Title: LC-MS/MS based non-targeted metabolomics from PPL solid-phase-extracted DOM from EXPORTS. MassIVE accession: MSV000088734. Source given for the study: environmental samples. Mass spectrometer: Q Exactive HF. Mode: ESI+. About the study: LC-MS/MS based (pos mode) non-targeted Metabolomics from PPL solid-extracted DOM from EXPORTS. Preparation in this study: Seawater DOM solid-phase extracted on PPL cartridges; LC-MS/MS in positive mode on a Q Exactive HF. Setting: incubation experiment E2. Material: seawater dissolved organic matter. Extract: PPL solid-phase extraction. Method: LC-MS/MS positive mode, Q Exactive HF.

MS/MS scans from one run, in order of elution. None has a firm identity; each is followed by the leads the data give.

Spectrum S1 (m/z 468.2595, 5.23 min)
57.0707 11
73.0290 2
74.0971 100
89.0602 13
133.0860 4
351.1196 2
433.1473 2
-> Candidate ion formulas, none certain: C24H38NO8+ (score 0.82, explains 69%). If C24H38NO8+: peaks explained: 89.0602 C4H9O2+, 57.0707 C4H9+.

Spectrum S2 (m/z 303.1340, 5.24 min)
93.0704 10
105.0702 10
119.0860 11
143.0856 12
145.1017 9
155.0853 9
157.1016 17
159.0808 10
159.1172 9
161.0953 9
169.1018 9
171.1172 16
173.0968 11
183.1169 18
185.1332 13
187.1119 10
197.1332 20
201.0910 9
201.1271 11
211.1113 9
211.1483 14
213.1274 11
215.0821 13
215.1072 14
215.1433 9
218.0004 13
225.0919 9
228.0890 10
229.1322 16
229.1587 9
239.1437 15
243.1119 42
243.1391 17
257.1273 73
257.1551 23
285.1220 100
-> Likely formula C16H18N2O4 ([M+H]+, ion C16H19N2O4+).

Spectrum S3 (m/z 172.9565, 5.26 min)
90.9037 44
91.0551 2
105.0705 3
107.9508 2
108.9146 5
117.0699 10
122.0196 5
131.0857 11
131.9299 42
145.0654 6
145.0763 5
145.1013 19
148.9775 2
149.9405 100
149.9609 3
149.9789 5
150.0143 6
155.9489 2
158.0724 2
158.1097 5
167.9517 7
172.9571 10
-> Reads as inorganic or metal-containing ion. Confidence 0.80.

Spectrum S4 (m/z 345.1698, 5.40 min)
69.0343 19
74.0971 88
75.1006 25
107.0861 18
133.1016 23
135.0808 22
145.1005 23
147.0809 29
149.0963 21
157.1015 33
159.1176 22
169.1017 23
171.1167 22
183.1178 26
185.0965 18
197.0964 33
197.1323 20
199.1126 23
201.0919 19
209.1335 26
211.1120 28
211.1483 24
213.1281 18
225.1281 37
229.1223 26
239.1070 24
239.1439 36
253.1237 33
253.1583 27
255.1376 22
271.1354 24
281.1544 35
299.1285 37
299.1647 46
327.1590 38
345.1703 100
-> Likely formula C20H24O5 ([M+H]+, ion C20H25O5+). Confidence 0.70.
Peaks: 69.0343: C4H5O+; 107.0861: C8H11+; 133.1016: C10H13+; 135.0808: C9H11O+; 147.0809: C10H11O+; 149.0963: C10H13O+; 157.1015: C12H13+; 159.1176: C12H15+; 169.1017: C13H13+; 171.1167: C13H15+; 183.1178: C14H15+; 185.0965: C13H13O+; 197.0964: C14H13O+; 197.1323: C15H17+; 199.1126: C14H15O+; 201.0919: C13H13O2+; 209.1335: C16H17+; 211.1120: C15H15O+; 211.1483: C16H19+; 213.1281: C15H17O+; 225.1281: C16H17O+; 229.1223: C15H17O2+; 239.1070: C16H15O2+; 239.1439: C17H19O+; 253.1237: C17H17O2+ (C3H8O3 lost); 281.1544: C19H21O2+ (CH2O2 + H2O lost); 299.1285: C18H19O4+ (C2H6O lost); 299.1647: C19H23O3+ (CH2O2 lost); 345.1703: precursor

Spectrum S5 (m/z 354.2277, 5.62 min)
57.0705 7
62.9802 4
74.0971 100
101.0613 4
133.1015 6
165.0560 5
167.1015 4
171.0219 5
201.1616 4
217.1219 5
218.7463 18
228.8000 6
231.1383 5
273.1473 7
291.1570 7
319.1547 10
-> Tentative composition C19H32NO5+. Confidence 0.81.
Peaks: 57.0705: C4H9+; 74.0971: C4H12N+; 133.1015: C10H13+; 165.0560: C9H9O3+

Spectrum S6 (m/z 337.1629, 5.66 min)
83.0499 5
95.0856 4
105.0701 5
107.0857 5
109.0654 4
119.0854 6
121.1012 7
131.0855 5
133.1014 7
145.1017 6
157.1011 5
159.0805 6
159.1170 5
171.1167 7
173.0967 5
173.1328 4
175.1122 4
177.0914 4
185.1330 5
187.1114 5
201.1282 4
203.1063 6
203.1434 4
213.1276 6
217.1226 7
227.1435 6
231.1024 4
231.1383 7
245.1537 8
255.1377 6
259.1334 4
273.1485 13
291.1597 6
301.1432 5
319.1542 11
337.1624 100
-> Composition C16H26NaO6+; not identified further. Another ion of the same compound would help confirm this. Confidence 0.91.
Peaks: 83.0499: C5H7O+; 95.0856: C7H11+; 105.0701: C8H9+; 107.0857: C8H11+; 109.0654: C7H9O+; 119.0854: C9H11+; 121.1012: C9H13+; 131.0855: C10H11+; 133.1014: C10H13+; 145.1017: C11H13+; 157.1011: C12H13+; 159.0805: C11H11O+; 159.1170: C12H15+; 171.1167: C13H15+; 173.0967: C12H13O+; 173.1328: C13H17+; 175.1122: C12H15O+; 177.0914: C11H13O2+; 185.1330: C14H17+; 187.1114: C13H15O+; 201.1282: C14H17O+; 203.1063: C13H15O2+; 203.1434: C14H19O+; 213.1276: C15H17O+; 217.1226: C14H17O2+; 231.1024: C14H15O3+; 231.1383: C15H19O2+; 245.1537: C16H21O2+ (H5NaO4 lost); 259.1334: C16H19O3+ (H7NaO3 lost); 337.1624: precursor

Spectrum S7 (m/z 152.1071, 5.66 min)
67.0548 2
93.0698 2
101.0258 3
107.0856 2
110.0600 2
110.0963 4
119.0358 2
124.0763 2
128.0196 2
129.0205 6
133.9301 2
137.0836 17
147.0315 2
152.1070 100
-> Likely formula C9H13NO ([M+H]+, ion C9H14NO+). Confidence 0.74.
Peaks: 67.0548: C5H7+ (C4H7NO lost); 93.0698: C7H9+ (C2H5NO lost); 107.0856: C8H11+ (CH3NO lost); 110.0600: C6H8NO+ (C3H6 lost); 110.0963: C7H12N+ (C2H2O lost); 124.0763: C7H10NO+ (C2H4 lost); 137.0836: C8H11NO+•; 152.1070: precursor

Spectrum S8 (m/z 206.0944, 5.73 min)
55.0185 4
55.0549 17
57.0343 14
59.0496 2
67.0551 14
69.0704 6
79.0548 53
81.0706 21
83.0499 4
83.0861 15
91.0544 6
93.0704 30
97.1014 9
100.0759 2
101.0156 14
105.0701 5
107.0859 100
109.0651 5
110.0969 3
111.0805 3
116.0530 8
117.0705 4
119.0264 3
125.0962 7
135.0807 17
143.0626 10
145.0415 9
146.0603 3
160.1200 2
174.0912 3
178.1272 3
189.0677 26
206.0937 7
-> Likely formula C9H13ClO2 ([M+NH4]+, ion C9H17ClNO2+). Confidence 0.88.
Peaks: 55.0185: C3H3O+; 55.0549: C4H7+; 57.0343: C3H5O+; 67.0551: C5H7+; 69.0704: C5H9+; 79.0548: C6H7+; 81.0706: C6H9+; 83.0861: C6H11+; 91.0544: C7H7+; 93.0704: C7H9+; 97.1014: C7H13+; 101.0156: C5H6Cl+; 105.0701: C8H9+; 107.0859: C8H11+ (CH6ClNO2 lost); 109.0651: C7H9O+ (C2H8ClNO lost); 125.0962: C8H13O+ (CH4ClNO lost); 143.0626: C8H12Cl+ (CH5NO2 lost); 145.0415: C7H10ClO+ (C2H7NO lost); 189.0677: C9H14ClO2+ (NH3 lost); 206.0937: precursor

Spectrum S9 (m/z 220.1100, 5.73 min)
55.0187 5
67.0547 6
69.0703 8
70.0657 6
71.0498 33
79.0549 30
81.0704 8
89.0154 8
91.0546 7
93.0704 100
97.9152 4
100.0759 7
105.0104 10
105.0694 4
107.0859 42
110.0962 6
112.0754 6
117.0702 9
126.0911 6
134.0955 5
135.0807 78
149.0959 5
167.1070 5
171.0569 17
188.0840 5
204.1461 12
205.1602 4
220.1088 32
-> Small ions: 135.0807 C9H11O+, 117.0702 C9H9+, 107.0859 C8H11+, 100.0759 C5H10NO+, 93.0704 C7H9+, 91.0546 C7H7+, 81.0704 C6H9+, 79.0549 C6H7+, 71.0498 C4H7O+, 70.0657 C4H8N+, 69.0703 C5H9+, 67.0547 C5H7+.

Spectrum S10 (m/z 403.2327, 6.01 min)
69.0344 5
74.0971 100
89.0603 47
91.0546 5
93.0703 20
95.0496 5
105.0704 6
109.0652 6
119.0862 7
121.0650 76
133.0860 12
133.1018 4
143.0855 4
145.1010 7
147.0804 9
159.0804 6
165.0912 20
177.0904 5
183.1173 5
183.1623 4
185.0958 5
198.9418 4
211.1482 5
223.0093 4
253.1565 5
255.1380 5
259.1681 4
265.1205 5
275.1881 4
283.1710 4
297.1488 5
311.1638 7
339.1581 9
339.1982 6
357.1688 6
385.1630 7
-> Tentative composition C20H35O8+. Confidence 0.84.
Peaks: 69.0344: C4H5O+; 89.0603: C4H9O2+; 91.0546: C7H7+; 93.0703: C7H9+; 95.0496: C6H7O+; 105.0704: C8H9+; 109.0652: C7H9O+; 119.0862: C9H11+; 121.0650: C8H9O+; 133.0860: C6H13O3+; 133.1018: C10H13+; 143.0855: C11H11+; 145.1010: C11H13+; 147.0804: C10H11O+; 159.0804: C11H11O+; 165.0912: C10H13O2+; 183.1173: C14H15+; 185.0958: C13H13O+; 211.1482: C16H19+; 255.1380: C17H19O2+; 283.1710: C19H23O2+

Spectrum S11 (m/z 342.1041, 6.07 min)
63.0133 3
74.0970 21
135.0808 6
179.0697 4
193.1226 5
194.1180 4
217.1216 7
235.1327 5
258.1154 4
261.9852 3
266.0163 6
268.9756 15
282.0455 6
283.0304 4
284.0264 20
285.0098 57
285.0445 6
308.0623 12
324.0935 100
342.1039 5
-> Losses from the precursor: H2O to 324.0935. Small ions: 135.0808 C9H11O+, 74.0970 C4H12N+.

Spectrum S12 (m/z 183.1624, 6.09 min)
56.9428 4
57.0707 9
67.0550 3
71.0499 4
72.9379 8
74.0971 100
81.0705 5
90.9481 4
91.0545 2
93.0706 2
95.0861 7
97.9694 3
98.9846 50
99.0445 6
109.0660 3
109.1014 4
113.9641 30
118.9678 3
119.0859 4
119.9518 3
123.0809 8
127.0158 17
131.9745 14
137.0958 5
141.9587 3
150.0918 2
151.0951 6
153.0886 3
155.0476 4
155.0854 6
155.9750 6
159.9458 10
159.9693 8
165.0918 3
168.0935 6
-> Small ions: 74.0971 C4H12N+.

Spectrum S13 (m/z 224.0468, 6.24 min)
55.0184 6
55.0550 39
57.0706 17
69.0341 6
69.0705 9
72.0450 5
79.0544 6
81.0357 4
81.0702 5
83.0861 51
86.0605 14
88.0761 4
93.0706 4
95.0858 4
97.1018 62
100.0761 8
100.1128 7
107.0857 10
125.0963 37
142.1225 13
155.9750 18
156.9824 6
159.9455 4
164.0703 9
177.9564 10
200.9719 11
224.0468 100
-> Small ions: 107.0857 C8H11+, 93.0706 C7H9+, 86.0605 C4H8NO+, 81.0702 C6H9+, 79.0544 C6H7+, 72.0450 C3H6NO+, 69.0705 C5H9+, 69.0341 C4H5O+, 55.0184 C3H3O+.

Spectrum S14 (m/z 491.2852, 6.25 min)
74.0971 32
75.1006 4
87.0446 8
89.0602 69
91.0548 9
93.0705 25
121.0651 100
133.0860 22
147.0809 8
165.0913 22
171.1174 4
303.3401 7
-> [M+H]+ of C24H42O10, probably OCCOCCOCCOCCOCCOCCOCCOCCOCCOc1ccccc1. Confidence 0.74.
Possible structures for C24H42O10 [M+H]+ (probability): OCCOCCOCCOCCOCCOCCOCCOCCOCCOc1ccccc1 0.74; other 0.26
Peaks: 87.0446: C4H7O2+; 89.0602: C4H9O2+ (piece *CCOCCO); 91.0548: C7H7+; 93.0705: C7H9+; 121.0651: C8H9O+ (piece *CCOc1ccccc1); 133.0860: C6H13O3+ (piece *CCOCCOCCO); 147.0809: C10H11O+; 165.0913: C10H13O2+ (piece *CCOCCOc1ccccc1); 171.1174: C13H15+

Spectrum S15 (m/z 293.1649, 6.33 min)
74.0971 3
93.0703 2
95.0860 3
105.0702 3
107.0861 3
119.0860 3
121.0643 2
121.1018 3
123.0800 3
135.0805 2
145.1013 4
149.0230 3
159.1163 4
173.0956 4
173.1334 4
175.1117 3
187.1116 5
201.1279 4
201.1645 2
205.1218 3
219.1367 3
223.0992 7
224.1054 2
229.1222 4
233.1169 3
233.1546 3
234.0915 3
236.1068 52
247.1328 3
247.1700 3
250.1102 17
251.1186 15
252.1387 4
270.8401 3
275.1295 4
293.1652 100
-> Tentative composition C19H21N2O+. Confidence 0.65.
Peaks: 74.0971: C4H12N+; 93.0703: C7H9+; 95.0860: C7H11+; 105.0702: C8H9+; 107.0861: C8H11+; 119.0860: C9H11+; 121.0643: C8H9O+; 121.1018: C9H13+; 123.0800: C8H11O+; 135.0805: C9H11O+; 145.1013: C11H13+; 159.1163: C12H15+; 173.1334: C13H17+; 175.1117: C12H15O+; 187.1116: C13H15O+; 201.1279: C14H17O+ (C5H4N2 lost); 223.0992: C15H13NO+•; 234.0915: C16H12NO+ (C3H9N lost); 236.1068: C16H14NO+ (C3H7N lost); 250.1102: C16H14N2O+•; 251.1186: C16H15N2O+ (C3H6 lost); 252.1387: C17H18NO+ (C2H3N lost); 293.1652: precursor

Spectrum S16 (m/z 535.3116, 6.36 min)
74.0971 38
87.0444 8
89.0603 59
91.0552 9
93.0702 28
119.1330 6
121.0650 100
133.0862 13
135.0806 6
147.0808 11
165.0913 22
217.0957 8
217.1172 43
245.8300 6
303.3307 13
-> Tentatively OCCOCCOCCOCCOCCOCCOCCOCCOCCOCCOc1ccccc1 (C26H46O11, [M+H]+). Likely class: Phenol ethers. Confidence 0.68.
Possible structures for C26H46O11 [M+H]+ (probability): OCCOCCOCCOCCOCCOCCOCCOCCOCCOCCOc1ccccc1 0.68; other 0.32
Peaks: 87.0444: C4H7O2+; 89.0603: C4H9O2+; 91.0552: C7H7+; 93.0702: C7H9+; 121.0650: C8H9O+; 133.0862: C6H13O3+; 135.0806: C9H11O+; 147.0808: C10H11O+; 165.0913: C10H13O2+
